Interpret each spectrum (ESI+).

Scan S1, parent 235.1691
57.0705(34) = C4H9+ (C11H14O2 lost) / 151.9557(5) / 166.9302(5) / 179.1061(37) = C11H15O2+ (C4H8 lost) / 221.0653(11) / 229.0018(8) / 235.1690(100) = precursor
Likely formula C15H22O2 ([M+H]+, ion C15H23O2+). This scan alone may not settle the call. Estimated probability 0.90. Eluted at 0.2 min.
Possible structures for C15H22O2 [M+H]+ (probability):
3,5-Ditert-butyl-4-hydroxybenzaldehyde, CC(C)(C)c1cc(C=O)cc(C(C)(C)C)c1O (42%)
3,5-Di-tert-butylsalicylaldehyde, CC(C)(C)c1cc(C=O)c(O)c(C(C)(C)C)c1 (3%)
not listed (55%)

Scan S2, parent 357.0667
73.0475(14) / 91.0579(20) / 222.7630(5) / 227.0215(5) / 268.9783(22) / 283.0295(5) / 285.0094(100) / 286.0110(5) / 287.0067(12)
Likely siloxane background ion. Estimated probability 0.95. Eluted at 0.1 min.

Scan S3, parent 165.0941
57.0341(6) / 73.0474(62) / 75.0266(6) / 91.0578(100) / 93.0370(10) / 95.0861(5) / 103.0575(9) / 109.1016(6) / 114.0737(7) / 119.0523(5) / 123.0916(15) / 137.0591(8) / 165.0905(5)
Not annotated. Eluted at 0.3 min.

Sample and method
Instrument: Q Exactive HF
Preparation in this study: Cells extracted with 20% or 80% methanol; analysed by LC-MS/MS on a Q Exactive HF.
Run details: run type: medium control; medium: BG11; extract: 20% methanol
Data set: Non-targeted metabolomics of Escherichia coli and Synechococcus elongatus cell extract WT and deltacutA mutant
